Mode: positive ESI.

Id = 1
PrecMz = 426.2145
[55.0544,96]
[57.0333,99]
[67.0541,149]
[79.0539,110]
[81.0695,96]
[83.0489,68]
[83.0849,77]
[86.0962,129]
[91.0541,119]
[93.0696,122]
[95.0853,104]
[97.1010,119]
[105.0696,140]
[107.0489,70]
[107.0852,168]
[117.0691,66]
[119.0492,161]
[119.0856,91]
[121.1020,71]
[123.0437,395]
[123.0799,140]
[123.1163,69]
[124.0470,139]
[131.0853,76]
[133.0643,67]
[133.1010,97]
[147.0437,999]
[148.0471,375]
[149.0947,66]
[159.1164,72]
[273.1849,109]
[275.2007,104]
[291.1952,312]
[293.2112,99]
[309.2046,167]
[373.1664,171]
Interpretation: Fragments with one fitting formula: 159.1164 C12H15+, 133.1010 C10H13+, 131.0853 C10H11+, 123.1163 C9H15+, 123.0437 C7H7O2+, 119.0856 C9H11+, 117.0691 C9H9+, 107.0852 C8H11+, 107.0489 C7H7O+, 105.0696 C8H9+, 97.1010 C7H13+, 95.0853 C7H11+, 93.0696 C7H9+, 91.0541 C7H7+, 86.0962 C5H12N+, 83.0849 C6H11+, 83.0489 C5H7O+, 81.0695 C6H9+, 79.0539 C6H7+, 67.0541 C5H7+, 57.0333 C3H5O+, 55.0544 C4H7+. No formula scored well. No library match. Observed at 4.6 min.

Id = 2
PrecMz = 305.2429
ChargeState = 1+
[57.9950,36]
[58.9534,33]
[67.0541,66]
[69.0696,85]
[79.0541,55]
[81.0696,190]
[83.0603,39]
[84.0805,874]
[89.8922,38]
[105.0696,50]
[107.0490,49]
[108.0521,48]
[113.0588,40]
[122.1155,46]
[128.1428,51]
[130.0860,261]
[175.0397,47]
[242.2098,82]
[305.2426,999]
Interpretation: Ion C15H33N2O4+, likely [M+H]+ of C15H32N2O4; structure open. Likely class: Carboxylic acids and derivatives. A better scan would help confirm this. Estimated probability 0.77. Observed at 3.5 min.
Peaks:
  67.0541 C5H7+
  69.0696 C5H9+
  79.0541 C6H7+
  81.0696 C6H9+
  83.0603 C4H7N2+
  84.0805 C5H10N+
  105.0696 C8H9+
  107.0490 C7H7O+
  113.0588 C6H9O2+
  128.1428 C8H18N+
  130.0860 C6H12NO2+
  242.2098 C14H28NO2+ (loss of CH5NO2)
  305.2426 C15H33N2O4+ precursor

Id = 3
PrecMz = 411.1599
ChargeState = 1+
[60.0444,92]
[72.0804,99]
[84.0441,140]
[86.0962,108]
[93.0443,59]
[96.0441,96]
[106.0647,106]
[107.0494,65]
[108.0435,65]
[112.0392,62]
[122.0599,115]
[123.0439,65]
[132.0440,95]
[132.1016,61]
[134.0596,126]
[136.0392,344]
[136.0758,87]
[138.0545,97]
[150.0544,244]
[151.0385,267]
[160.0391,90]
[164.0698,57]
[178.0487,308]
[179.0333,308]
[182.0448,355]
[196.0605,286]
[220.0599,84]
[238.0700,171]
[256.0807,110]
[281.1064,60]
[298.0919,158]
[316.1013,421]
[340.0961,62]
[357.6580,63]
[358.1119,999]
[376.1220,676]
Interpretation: Tentatively CC(=O)NC1C(O)CC(O)(C(=O)O)OC1C(OC(C)=O)C(O)COC(C)=O or a related isomer (C15H23NO11, [M+NH4]+). Estimated probability 0.51. Observed at 3.3 min.
Candidates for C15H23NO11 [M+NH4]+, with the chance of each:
  19% CC(=O)NC1C(O)CC(O)(C(=O)O)OC1C(OC(C)=O)C(O)COC(C)=O
  7% CC(=O)NC1C(O)CC(O)(C(=O)O)OC1C(O)C(COC(C)=O)OC(C)=O
  6% CC(=O)NC(C(O)CC(=O)C(=O)O)C(O)C(OC(C)=O)C(O)COC(C)=O
  68% none of these
Peaks:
  60.0444 C2H6NO+
  72.0804 C4H10N+
  84.0441 C4H6NO+
  86.0962 C5H12N+
  93.0443 C5H5N2+
  96.0441 C5H6NO+
  106.0647 C7H8N+
  107.0494 C7H7O+
  108.0435 C6H6NO+
  112.0392 C5H6NO2+
  122.0599 C7H8NO+
  123.0439 C7H7O2+
  132.0440 C8H6NO+
  132.1016 C6H14NO2+
  134.0596 C8H8NO+
  136.0392 C7H6NO2+
  136.0758 C8H10NO+
  138.0545 C7H8NO2+
  150.0544 C8H8NO2+
  151.0385 C8H7O3+
  160.0391 C9H6NO2+
  164.0698 C9H10NO2+
  178.0487 C9H8NO3+
  179.0333 C9H7O4+
  182.0448 C8H8NO4+
  196.0605 C9H10NO4+
  220.0599 C11H10NO4+
  298.0919 C13H16NO7+
  316.1013 C13H18NO8+ (loss of C2H9NO3)
  358.1119 C15H20NO9+ (loss of 2 H2O + NH3)
  376.1220 C15H22NO10+ (loss of H2O + NH3)

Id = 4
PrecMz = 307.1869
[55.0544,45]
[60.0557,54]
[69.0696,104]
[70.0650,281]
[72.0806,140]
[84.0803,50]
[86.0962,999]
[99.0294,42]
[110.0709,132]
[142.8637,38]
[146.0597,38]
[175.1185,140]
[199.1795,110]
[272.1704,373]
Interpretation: Fragments with one fitting formula: 110.0709 C5H8N3+, 86.0962 C5H12N+, 72.0806 C4H10N+, 70.0650 C4H8N+, 69.0696 C5H9+. Commonly read as 86.0962 (leucine or isoleucine immonium), 70.0650 (proline immonium), though other structures fit. No formula scored well. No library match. Observed at 3.4 min.

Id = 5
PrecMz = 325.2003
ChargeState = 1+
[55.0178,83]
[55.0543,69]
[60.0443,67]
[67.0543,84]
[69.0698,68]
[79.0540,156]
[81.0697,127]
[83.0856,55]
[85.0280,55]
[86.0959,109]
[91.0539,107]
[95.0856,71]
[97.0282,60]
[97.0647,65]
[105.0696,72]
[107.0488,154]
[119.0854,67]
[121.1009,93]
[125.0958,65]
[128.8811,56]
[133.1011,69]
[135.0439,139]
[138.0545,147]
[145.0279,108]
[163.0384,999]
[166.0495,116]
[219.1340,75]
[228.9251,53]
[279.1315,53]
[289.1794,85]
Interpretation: Fragments with one fitting formula: 133.1011 C10H13+, 125.0958 C8H13O+, 121.1009 C9H13+, 119.0854 C9H11+, 107.0488 C7H7O+, 105.0696 C8H9+, 97.0647 C6H9O+, 97.0282 C5H5O2+, 95.0856 C7H11+, 91.0539 C7H7+, 86.0959 C5H12N+, 85.0280 C4H5O2+, 83.0856 C6H11+, 81.0697 C6H9+, 79.0540 C6H7+, 69.0698 C5H9+, 67.0543 C5H7+, 60.0443 C2H6NO+, 55.0543 C4H7+, 55.0178 C3H3O+. No formula scored well. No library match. Observed at 4.3 min.

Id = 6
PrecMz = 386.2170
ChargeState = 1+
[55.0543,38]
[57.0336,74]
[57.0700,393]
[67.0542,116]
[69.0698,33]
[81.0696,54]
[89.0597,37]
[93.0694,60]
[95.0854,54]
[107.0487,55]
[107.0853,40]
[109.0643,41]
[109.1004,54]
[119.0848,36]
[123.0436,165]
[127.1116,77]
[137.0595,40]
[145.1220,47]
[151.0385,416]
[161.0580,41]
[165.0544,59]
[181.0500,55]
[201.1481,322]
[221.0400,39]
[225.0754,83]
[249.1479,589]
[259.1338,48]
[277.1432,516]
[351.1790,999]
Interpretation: [M+NH4]+ of C19H28O7, probably CCCCCCCC(=O)c1c(O)cc(O)cc1CC(=O)OCC(O)CO. Likely class: Organooxygen compounds. Estimated probability 0.79. Observed at 5.8 min.
Candidates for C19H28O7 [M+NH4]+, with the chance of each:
  79% CCCCCCCC(=O)c1c(O)cc(O)cc1CC(=O)OCC(O)CO
  21% none of these
Peaks:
  57.0336 C3H5O+
  57.0700 C4H9+ from *CCCC
  67.0542 C5H7+
  81.0696 C6H9+
  93.0694 C7H9+
  95.0854 C7H11+
  107.0487 C7H7O+
  107.0853 C8H11+
  109.0643 C7H9O+
  109.1004 C8H13+
  123.0436 C7H7O2+
  127.1116 C8H15O+ from *C(=O)CCCCCCC
  137.0595 C8H9O2+
  145.1220 C8H17O2+
  151.0385 C8H7O3+
  165.0544 C9H9O3+
  181.0500 C9H9O4+
  201.1481 C11H21O3+
  225.0754 C11H13O5+
  249.1479 C15H21O3+ from *Cc1cc(O)cc(O)c1C(=O)CCCCCCC
  277.1432 C16H21O4+ from *C(=O)Cc1cc(O)cc(O)c1C(=O)CCCCCCC
  351.1790 C19H27O6+ (loss of H2O + NH3)

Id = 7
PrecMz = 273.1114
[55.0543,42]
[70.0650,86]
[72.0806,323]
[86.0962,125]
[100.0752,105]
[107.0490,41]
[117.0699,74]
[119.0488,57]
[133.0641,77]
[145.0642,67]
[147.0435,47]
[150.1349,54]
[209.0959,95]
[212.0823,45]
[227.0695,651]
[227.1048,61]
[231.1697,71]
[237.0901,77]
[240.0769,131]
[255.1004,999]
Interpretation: Mass differences fit H2O to 255.1004, C2H6O to 227.0695. Fragments with one fitting formula: 117.0699 C9H9+, 86.0962 C5H12N+, 72.0806 C4H10N+, 70.0650 C4H8N+. Ranked ion formulas (unconfirmed): C11H18ClN4O2+ (score 0.13, explains 88%). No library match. Observed at 3.5 min.

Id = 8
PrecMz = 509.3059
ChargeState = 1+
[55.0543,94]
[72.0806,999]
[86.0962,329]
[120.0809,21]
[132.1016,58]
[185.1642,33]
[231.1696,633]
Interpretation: Fragments with one fitting formula: 132.1016 C6H14NO2+, 86.0962 C5H12N+, 72.0806 C4H10N+, 55.0543 C4H7+. Commonly read as 86.0962 (leucine or isoleucine immonium), though other structures fit. Ranked ion formulas (unconfirmed): C23H45N2O10+ (score 0.45, explains 82%). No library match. Observed at 3.2 min.

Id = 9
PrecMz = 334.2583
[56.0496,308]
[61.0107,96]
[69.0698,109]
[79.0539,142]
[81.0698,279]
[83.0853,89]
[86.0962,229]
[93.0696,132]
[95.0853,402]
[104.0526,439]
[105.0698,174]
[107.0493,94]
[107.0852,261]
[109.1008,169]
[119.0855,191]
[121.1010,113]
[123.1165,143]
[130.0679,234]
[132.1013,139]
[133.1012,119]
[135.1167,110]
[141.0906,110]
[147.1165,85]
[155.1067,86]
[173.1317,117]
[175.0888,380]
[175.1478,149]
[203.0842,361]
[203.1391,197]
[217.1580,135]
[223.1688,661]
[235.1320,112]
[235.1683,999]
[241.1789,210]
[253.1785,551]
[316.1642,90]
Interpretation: Tentative composition C17H36NO5+. Estimated probability 0.54. Observed at 4.0 min.
Peaks:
  56.0496 C3H6N+
  69.0698 C5H9+
  79.0539 C6H7+
  81.0698 C6H9+
  83.0853 C6H11+
  86.0962 C5H12N+
  93.0696 C7H9+
  95.0853 C7H11+
  105.0698 C8H9+
  107.0493 C7H7O+
  107.0852 C8H11+
  109.1008 C8H13+
  119.0855 C9H11+
  121.1010 C9H13+
  123.1165 C9H15+
  132.1013 C6H14NO2+
  133.1012 C10H13+
  135.1167 C10H15+
  141.0906 C8H13O2+
  147.1165 C11H15+
  155.1067 C9H15O2+
  173.1317 C13H17+
  175.1478 C13H19+
  217.1580 C15H21O+
  223.1688 C14H23O2+
  235.1683 C15H23O2+ (loss of C2H13NO3)
  241.1789 C14H25O3+ (loss of C3H11NO2)
  253.1785 C15H25O3+ (loss of C2H11NO2)

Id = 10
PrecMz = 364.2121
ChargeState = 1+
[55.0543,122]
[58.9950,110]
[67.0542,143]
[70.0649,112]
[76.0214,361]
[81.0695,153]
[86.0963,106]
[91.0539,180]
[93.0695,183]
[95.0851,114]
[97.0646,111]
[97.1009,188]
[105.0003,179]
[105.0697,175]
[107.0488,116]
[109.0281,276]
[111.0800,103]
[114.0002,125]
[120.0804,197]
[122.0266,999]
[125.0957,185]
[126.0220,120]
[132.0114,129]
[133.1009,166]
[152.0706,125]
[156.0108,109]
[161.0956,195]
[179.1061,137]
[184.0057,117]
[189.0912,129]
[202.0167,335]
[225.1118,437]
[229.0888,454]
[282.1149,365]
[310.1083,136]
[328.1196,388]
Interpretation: Fragments with one fitting formula: 152.0706 C8H10NO2+, 133.1009 C10H13+, 125.0957 C8H13O+, 120.0804 C8H10N+, 111.0800 C7H11O+, 109.0281 C6H5O2+, 107.0488 C7H7O+, 105.0697 C8H9+, 97.1009 C7H13+, 97.0646 C6H9O+, 95.0851 C7H11+, 93.0695 C7H9+, 91.0539 C7H7+, 86.0963 C5H12N+, 81.0695 C6H9+, 70.0649 C4H8N+, 67.0542 C5H7+, 55.0543 C4H7+. Commonly read as 120.0804 (phenylalanine immonium), 91.0539 (benzyl or tropylium), though other structures fit. No formula scored well. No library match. Observed at 4.1 min.

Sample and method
Organism: Mus musculus
Mass spectrometer: Q Exactive
Project: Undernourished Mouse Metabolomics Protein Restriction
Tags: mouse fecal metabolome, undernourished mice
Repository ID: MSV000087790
